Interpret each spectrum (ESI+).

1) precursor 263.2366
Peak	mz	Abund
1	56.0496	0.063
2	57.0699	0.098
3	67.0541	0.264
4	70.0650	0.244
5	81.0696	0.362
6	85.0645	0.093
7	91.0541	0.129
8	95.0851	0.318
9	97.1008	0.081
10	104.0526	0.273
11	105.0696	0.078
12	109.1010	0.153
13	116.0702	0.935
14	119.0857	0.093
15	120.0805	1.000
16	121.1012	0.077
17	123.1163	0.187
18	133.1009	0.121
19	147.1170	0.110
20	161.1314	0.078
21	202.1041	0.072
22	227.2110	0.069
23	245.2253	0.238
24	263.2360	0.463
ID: Mass differences fit H2O to 245.2253. Small ions: 133.1009 C10H13+, 123.1163 C9H15+, 121.1012 C9H13+, 109.1010 C8H13+, 105.0696 C8H9+, 97.1008 C7H13+, 95.0851 C7H11+, 91.0541 C7H7+, 85.0645 C5H9O+, 81.0696 C6H9+, 67.0541 C5H7+, 57.0699 C4H9+, 56.0496 C3H6N+. tR 3.5 min.

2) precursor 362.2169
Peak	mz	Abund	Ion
1	52.9547	0.046
2	60.0808	0.147	C3H10N+
3	66.0815	0.044
4	67.0542	0.049	C5H7+
5	70.0650	0.225	C4H8N+
6	84.0805	0.062	C5H10N+
7	85.0237	0.089
8	85.0282	0.661	C4H5O2+
9	95.0852	0.440	C7H11+
10	100.9060	0.055
11	109.1006	0.086	C8H13+
12	137.0961	0.162	C9H13O+
13	139.0746	0.070	C8H11O2+
14	155.1067	0.063	C9H15O2+
15	159.0587	0.072
16	165.0906	0.183	C10H13O2+ loss of C7H19NO5
17	177.0538	0.061	C10H9O3+ loss of C7H23NO4
18	178.9320	0.058
19	205.1970	0.071
20	239.1256	0.102
21	362.2158	1.000	precursor
ID: Tentatively the lipid CAR 10:1;O3 (C17H31NO7, [M+H]+). tR 3.6 min.

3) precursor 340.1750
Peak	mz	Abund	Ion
1	57.0334	0.052	C3H5O+
2	60.0445	0.112	C2H6NO+
3	60.0808	0.078	C3H10N+
4	69.0697	0.057	C5H9+
5	70.0650	0.070	C4H8N+
6	81.0698	0.068	C6H9+
7	85.0281	1.000	C4H5O2+
8	95.0849	0.070	C7H11+
9	105.0695	0.164	C8H9+
10	119.0489	0.069	C8H7O+
11	133.0640	0.288	C9H9O+
12	138.0681	0.051
13	156.0303	0.050
14	219.9281	0.057
15	340.1748	0.872	precursor
ID: Ion formula probably C17H26NO6+. tR 3.8 min.

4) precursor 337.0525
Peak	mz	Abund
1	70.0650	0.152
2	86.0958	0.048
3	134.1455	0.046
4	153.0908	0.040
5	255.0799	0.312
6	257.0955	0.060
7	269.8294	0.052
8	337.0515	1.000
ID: Mass differences fit SO3 to 257.0955. Small ions: 153.0908 C9H13O2+, 86.0958 C5H12N+, 70.0650 C4H8N+. tR 4.0 min.

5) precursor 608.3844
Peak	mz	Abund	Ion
1	56.9549	0.057
2	70.0650	0.077
3	79.0725	0.061
4	87.0436	0.118	C4H7O2+
5	89.0594	1.000	C4H9O2+ from *CCOCCO
6	133.0855	0.197	C6H13O3+ from *CCOCCOCCO
7	151.8938	0.072
8	302.1338	0.080
9	489.2586	0.081
10	578.2927	0.078
11	591.3599	0.172
12	608.3831	0.817	precursor
ID: [M+NH4]+ of C26H54O14, probably HO-PEG13-OH, OCCOCCOCCOCCOCCOCCOCCOCCOCCOCCOCCOCCOCCO. tR 4.3 min.
Possible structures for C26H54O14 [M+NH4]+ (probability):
- HO-PEG13-OH, OCCOCCOCCOCCOCCOCCOCCOCCOCCOCCOCCOCCOCCO: 74%
- not listed: 26%

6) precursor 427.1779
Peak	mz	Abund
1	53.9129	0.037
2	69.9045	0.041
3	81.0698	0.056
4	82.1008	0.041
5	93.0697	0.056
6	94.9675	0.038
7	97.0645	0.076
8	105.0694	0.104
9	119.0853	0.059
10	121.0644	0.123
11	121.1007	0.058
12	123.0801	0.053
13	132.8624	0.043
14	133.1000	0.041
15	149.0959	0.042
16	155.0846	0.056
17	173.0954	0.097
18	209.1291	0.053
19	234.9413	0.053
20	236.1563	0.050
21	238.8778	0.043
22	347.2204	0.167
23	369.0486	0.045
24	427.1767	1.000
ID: Mass differences fit SO3 to 347.2204. Small ions: 155.0846 C12H11+, 149.0959 C10H13O+, 123.0801 C8H11O+, 121.1007 C9H13+, 121.0644 C8H9O+, 119.0853 C9H11+, 105.0694 C8H9+, 97.0645 C6H9O+, 93.0697 C7H9+, 81.0698 C6H9+. Formula candidates: C21H31O7S+ (66% of fragment height). tR 4.7 min.

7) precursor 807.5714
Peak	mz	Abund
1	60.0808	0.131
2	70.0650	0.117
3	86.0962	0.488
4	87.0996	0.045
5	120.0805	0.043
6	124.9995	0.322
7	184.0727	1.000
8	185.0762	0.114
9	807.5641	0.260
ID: [M+H]+ of PC 38:6, C46H80NO8P. The selected precursor is its M+1 isotope peak. tR 5.0 min.

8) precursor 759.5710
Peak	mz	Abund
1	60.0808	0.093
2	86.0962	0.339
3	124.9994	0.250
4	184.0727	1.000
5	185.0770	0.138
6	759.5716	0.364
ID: Tentatively the lipid PC 34:2 (C42H80NO8P, [M+H]+). The selected precursor is its M+1 isotope peak. tR 5.3 min.

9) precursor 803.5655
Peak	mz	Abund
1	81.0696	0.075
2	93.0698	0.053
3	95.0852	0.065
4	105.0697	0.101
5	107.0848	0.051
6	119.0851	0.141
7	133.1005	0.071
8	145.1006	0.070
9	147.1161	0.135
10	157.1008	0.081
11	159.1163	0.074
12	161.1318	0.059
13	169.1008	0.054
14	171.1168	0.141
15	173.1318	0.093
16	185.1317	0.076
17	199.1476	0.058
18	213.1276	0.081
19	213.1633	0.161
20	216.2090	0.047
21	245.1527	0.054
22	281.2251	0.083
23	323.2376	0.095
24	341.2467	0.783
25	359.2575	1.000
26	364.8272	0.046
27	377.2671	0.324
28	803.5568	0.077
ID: Small ions: 173.1318 C13H17+, 171.1168 C13H15+, 169.1008 C13H13+, 161.1318 C12H17+, 159.1163 C12H15+, 157.1008 C12H13+, 147.1161 C11H15+, 145.1006 C11H13+, 133.1005 C10H13+, 119.0851 C9H11+, 107.0848 C8H11+, 105.0697 C8H9+, 95.0852 C7H11+, 93.0698 C7H9+, 81.0696 C6H9+. tR 5.8 min.

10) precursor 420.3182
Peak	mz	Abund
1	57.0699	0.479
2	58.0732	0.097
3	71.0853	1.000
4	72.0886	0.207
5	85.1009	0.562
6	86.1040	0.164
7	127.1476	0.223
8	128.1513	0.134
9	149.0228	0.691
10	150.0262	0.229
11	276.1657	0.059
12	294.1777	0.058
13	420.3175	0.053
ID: Small ions: 127.1476 C9H19+, 85.1009 C6H13+, 71.0853 C5H11+, 57.0699 C4H9+. tR 6.1 min.

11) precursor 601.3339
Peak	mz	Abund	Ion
1	55.0544	0.070	C4H7+
2	57.0335	0.060	C3H5O+
3	57.0699	0.430	C4H9+
4	67.0543	0.089	C5H7+
5	69.0698	0.090	C5H9+
6	71.0854	0.229	C5H11+
7	76.0481	0.050
8	81.0697	0.149	C6H9+
9	83.0853	0.069	C6H11+
10	85.1010	0.161	C6H13+
11	95.0852	0.193	C7H11+
12	97.1008	0.072	C7H13+
13	98.9839	0.286	H4O4P+
14	109.0278	0.043	C6H5O2+
15	109.1012	0.066	C8H13+
16	155.0102	0.289	C3H8O5P+
17	341.3039	1.000	C21H41O3+
18	513.0209	0.050
19	565.3142	0.311
20	583.3226	0.275	C27H52O11P+ loss of H2O
ID: Probably LPI 18:0, C27H53O12P, as [M+H]+. tR 6.7 min.

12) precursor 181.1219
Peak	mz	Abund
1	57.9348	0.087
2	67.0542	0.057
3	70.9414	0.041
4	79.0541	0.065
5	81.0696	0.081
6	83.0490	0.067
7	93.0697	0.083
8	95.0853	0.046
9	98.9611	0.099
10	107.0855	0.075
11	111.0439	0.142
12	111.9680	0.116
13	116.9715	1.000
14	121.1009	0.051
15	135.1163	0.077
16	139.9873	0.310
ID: C11H17O2+; most likely C11H16O2 as [M+H]+. No structure assigned. Much of the strong signal is not assigned to this ion. tR 6.8 min.

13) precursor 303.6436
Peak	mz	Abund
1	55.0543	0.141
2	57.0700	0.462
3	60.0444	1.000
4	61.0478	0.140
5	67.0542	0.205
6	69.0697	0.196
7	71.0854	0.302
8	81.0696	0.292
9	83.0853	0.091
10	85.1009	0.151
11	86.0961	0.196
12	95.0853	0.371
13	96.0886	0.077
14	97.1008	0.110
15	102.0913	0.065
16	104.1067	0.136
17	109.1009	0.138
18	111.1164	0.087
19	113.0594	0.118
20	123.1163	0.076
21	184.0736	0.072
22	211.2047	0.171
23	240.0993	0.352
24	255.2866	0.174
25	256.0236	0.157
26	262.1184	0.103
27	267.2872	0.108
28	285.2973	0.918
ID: Small ions: 102.0913 C5H12NO+, 97.1008 C7H13+, 95.0853 C7H11+, 86.0961 C5H12N+, 85.1009 C6H13+, 83.0853 C6H11+, 81.0696 C6H9+, 71.0854 C5H11+, 69.0697 C5H9+, 67.0542 C5H7+, 60.0444 C2H6NO+, 57.0700 C4H9+, 55.0543 C4H7+. tR 6.9 min.

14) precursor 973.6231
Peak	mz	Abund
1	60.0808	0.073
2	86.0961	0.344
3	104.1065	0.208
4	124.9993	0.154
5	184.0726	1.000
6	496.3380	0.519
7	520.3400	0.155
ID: Small ions: 104.1065 C5H14NO+, 86.0961 C5H12N+, 60.0808 C3H10N+. tR 7.4 min.

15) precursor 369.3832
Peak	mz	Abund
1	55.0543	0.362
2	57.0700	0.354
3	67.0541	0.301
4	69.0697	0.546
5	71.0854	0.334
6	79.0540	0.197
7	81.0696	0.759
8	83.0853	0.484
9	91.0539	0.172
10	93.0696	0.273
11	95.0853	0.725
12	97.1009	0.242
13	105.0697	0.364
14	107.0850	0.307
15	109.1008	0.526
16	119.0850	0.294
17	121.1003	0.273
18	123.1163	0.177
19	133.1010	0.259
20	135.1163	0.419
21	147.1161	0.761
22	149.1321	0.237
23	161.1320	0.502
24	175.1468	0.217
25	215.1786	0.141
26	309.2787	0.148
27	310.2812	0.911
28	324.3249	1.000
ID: Mass differences fit C2H7N to 324.3249. Small ions: 161.1320 C12H17+, 149.1321 C11H17+, 147.1161 C11H15+, 135.1163 C10H15+, 133.1010 C10H13+, 123.1163 C9H15+, 121.1003 C9H13+, 119.0850 C9H11+, 109.1008 C8H13+, 107.0850 C8H11+, 105.0697 C8H9+, 97.1009 C7H13+, 95.0853 C7H11+, 93.0696 C7H9+, 91.0539 C7H7+, 83.0853 C6H11+, 81.0696 C6H9+, 79.0540 C6H7+, 71.0854 C5H11+, 69.0697 C5H9+, 67.0541 C5H7+, 57.0700 C4H9+, 55.0543 C4H7+. tR 7.5 min.

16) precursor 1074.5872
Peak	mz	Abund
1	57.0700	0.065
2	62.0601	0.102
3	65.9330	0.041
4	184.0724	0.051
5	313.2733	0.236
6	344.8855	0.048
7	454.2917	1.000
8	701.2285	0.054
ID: Small ions: 62.0601 C2H8NO+, 57.0700 C4H9+. tR 7.5 min.

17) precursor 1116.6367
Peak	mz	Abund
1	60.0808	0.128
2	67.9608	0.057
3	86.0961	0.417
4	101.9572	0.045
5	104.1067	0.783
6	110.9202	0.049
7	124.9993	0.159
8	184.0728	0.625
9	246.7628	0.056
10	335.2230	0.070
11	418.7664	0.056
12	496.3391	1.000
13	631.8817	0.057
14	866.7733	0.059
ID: Small ions: 104.1067 C5H14NO+, 86.0961 C5H12N+, 60.0808 C3H10N+. tR 7.6 min.

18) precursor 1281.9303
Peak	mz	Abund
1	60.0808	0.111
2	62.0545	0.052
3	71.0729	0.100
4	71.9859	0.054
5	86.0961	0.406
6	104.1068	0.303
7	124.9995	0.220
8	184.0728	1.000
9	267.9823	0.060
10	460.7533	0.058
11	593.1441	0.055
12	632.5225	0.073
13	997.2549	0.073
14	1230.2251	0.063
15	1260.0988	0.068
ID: Small ions: 104.1068 C5H14NO+, 86.0961 C5H12N+, 60.0808 C3H10N+. tR 7.6 min.

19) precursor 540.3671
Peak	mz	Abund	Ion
1	60.0808	0.150	C3H10N+
2	86.0960	0.403	C5H12N+
3	104.1066	1.000	C5H14NO+
4	124.9993	0.238	C2H6O4P+
5	184.0728	0.518	C5H15NO4P+
6	540.3645	0.744	precursor
ID: C26H55NO8P+; most likely C26H54NO8P as [M+H]+. No structure assigned. tR 7.7 min.

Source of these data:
Source: Mus musculus
Instrument: Q Exactive
Study: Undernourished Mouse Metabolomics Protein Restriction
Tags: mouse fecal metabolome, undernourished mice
